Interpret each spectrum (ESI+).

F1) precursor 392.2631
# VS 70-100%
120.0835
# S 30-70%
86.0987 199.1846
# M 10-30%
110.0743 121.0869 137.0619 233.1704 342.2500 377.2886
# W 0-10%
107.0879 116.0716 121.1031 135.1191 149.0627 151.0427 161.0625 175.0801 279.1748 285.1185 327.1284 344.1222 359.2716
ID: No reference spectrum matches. No confident formula. Low-mass fragments fit 135.1191 C10H15+, 121.1031 C9H13+, 116.0716 C5H10NO2+, 107.0879 C8H11+, 86.0987 C5H12N+. Eluted at 236 s.

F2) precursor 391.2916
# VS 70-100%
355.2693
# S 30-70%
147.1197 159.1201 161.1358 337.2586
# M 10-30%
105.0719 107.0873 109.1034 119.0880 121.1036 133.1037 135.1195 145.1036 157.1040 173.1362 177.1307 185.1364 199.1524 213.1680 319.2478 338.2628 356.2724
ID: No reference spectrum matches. Ranked ion formulas (unconfirmed): C21H43O4S+ 0.21. Precursor loses 2 H2O to 355.2693, 3 H2O to 337.2586. Low-mass fragments fit 121.1036 C9H13+, 109.1034 C8H13+, 107.0873 C8H11+. Eluted at 298 s.

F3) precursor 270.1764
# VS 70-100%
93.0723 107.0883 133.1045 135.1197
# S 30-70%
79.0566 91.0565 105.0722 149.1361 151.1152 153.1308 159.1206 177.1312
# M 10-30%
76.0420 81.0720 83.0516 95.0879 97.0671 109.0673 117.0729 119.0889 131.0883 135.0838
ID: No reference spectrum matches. No confident formula. Low-mass fragments fit 81.0720 C6H9+. Eluted at 227 s.

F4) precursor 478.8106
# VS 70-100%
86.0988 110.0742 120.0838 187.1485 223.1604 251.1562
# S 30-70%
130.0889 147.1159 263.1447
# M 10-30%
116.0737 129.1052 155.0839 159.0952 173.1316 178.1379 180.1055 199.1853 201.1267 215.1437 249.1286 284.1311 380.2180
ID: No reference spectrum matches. No confident formula. Eluted at 224 s.

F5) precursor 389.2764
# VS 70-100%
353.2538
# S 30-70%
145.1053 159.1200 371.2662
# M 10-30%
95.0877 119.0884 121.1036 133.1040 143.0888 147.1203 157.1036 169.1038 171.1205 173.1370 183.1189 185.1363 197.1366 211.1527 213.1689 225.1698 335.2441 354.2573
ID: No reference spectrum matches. Ranked ion formulas (unconfirmed): C21H41O4S+ 0.10. Precursor loses H2O to 371.2662, 2 H2O to 353.2538, 3 H2O to 335.2441. Low-mass fragments fit 121.1036 C9H13+, 95.0877 C7H11+. Eluted at 264 s.

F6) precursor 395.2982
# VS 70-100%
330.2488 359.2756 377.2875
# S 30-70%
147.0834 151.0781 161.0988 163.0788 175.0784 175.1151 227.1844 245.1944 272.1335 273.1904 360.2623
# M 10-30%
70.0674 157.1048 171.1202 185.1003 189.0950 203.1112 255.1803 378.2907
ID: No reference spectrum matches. No confident formula. Precursor loses H2O to 377.2875, H2O + NH3 to 360.2623, 2 H2O to 359.2756. Eluted at 292 s.

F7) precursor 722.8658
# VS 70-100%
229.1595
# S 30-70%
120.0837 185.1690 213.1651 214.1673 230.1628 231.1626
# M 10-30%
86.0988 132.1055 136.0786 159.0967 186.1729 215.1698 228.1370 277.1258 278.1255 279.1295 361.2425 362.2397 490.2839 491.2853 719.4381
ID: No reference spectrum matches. No confident formula. Eluted at 249 s.

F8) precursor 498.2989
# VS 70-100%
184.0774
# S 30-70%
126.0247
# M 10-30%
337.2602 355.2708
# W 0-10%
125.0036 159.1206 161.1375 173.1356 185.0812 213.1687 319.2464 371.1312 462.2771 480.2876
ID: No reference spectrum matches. Ranked ion formulas (unconfirmed): C25H44N3O5S+ 0.09. Eluted at 256 s.

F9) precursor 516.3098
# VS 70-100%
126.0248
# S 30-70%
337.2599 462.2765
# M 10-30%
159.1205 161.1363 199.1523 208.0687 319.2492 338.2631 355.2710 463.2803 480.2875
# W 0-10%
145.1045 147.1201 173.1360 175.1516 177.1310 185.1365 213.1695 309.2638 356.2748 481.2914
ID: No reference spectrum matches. No confident formula. Precursor loses 2 H2O to 480.2875, 3 H2O to 462.2765. Eluted at 255 s.

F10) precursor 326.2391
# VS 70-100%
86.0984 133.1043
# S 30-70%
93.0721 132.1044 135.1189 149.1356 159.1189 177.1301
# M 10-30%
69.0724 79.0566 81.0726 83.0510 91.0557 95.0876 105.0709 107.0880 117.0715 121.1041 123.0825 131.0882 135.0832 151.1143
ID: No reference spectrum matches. No confident formula. Low-mass fragments fit 135.1189 C10H15+, 107.0880 C8H11+, 95.0876 C7H11+, 93.0721 C7H9+, 86.0984 C5H12N+. Eluted at 296 s.

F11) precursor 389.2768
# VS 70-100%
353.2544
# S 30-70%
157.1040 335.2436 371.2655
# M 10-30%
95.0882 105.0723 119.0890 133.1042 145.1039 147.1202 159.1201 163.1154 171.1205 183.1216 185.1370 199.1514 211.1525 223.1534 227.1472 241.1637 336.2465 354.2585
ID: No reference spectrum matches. No confident formula. Precursor loses H2O to 371.2655, 2 H2O to 353.2544, 3 H2O to 335.2436. Eluted at 269 s.

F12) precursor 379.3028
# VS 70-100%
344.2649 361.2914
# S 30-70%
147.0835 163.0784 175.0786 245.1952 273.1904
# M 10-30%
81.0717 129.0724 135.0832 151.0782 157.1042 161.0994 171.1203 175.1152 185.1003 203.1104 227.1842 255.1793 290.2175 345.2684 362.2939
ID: Ion formula probably C22H39N2O3+. Much of the strong signal is not assigned to this ion. Eluted at 299 s.

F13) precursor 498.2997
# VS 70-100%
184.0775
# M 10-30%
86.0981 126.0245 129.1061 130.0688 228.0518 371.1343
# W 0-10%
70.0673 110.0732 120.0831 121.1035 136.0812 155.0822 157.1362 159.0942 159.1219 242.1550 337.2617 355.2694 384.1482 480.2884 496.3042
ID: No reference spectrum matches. Ranked ion formulas (unconfirmed): C25H44N3O5S+ 0.08. Low-mass fragments fit 121.1035 C9H13+, 86.0981 C5H12N+. Eluted at 257 s.

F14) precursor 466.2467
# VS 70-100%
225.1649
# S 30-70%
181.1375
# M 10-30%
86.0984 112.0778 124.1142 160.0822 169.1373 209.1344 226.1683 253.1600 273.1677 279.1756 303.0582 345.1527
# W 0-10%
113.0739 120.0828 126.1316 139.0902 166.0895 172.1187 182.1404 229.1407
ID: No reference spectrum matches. No confident formula. Low-mass fragments fit 124.1142 C8H14N+, 112.0778 C6H10NO+, 86.0984 C5H12N+. Eluted at 270 s.

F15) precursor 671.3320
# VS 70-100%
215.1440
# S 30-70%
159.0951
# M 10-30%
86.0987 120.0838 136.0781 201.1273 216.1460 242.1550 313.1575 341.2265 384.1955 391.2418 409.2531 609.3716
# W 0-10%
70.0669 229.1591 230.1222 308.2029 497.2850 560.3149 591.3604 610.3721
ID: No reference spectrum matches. Ranked ion formulas (unconfirmed): C40H51N2O3S2+ 0.13. Low-mass fragments fit 86.0987 C5H12N+, 70.0669 C4H8N+. Eluted at 241 s.

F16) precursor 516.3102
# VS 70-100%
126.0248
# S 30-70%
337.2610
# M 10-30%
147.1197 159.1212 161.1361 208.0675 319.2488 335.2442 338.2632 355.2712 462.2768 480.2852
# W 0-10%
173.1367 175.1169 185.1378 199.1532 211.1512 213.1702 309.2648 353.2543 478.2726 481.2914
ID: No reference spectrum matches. No confident formula. Precursor loses 2 H2O to 480.2852, 3 H2O to 462.2768. Eluted at 257 s.

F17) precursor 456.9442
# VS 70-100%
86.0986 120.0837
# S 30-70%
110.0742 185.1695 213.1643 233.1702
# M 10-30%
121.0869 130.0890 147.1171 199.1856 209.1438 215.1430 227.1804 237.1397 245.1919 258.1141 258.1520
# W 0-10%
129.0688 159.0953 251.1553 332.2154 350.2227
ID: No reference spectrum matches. No confident formula. Low-mass fragments fit 86.0986 C5H12N+. Eluted at 237 s.

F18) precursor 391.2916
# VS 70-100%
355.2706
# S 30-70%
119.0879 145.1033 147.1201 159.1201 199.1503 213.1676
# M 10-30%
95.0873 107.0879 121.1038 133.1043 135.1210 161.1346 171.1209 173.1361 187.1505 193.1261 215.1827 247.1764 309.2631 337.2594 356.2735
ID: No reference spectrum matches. Ranked ion formulas (unconfirmed): C21H43O4S+ 0.20. Precursor loses 2 H2O to 355.2706, 3 H2O to 337.2594. Low-mass fragments fit 107.0879 C8H11+, 95.0873 C7H11+. Eluted at 285 s.

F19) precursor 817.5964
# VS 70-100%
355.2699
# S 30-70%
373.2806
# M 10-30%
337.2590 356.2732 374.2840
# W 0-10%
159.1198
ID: Composition C48H81O10+; not identified further. A better scan would help confirm this. Much of the strong signal is not assigned to this ion. Eluted at 298 s.

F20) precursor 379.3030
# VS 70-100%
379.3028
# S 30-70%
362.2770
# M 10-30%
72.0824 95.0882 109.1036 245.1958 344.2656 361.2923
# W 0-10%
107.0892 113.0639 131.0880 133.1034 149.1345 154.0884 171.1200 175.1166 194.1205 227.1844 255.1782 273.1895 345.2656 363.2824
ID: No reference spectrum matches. No confident formula. Precursor loses NH3 to 362.2770, H2O to 361.2923, H2O + NH3 to 344.2656. Low-mass fragments fit 149.1345 C11H17+, 109.1036 C8H13+, 72.0824 C4H10N+. Eluted at 293 s.

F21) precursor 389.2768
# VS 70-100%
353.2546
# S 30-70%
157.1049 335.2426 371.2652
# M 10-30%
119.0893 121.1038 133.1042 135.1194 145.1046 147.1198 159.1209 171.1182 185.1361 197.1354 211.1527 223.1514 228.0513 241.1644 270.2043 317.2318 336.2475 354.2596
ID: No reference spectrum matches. No confident formula. Precursor loses H2O to 371.2652, 2 H2O to 353.2546, 3 H2O to 335.2426. Low-mass fragments fit 135.1194 C10H15+. Eluted at 268 s.

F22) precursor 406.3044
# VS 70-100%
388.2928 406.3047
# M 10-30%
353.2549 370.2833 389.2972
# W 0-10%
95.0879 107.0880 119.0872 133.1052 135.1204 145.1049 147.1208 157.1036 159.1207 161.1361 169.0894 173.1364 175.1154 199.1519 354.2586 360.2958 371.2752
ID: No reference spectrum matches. No confident formula. Precursor loses H2O to 388.2928, 2 H2O to 370.2833. Eluted at 258 s.

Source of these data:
Source: Mus musculus
Mass spectrometer: maXis
Preparation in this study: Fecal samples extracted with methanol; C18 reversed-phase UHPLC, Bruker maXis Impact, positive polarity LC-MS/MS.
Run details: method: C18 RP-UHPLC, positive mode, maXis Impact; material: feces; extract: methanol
Study: SEED Mouse Fecal
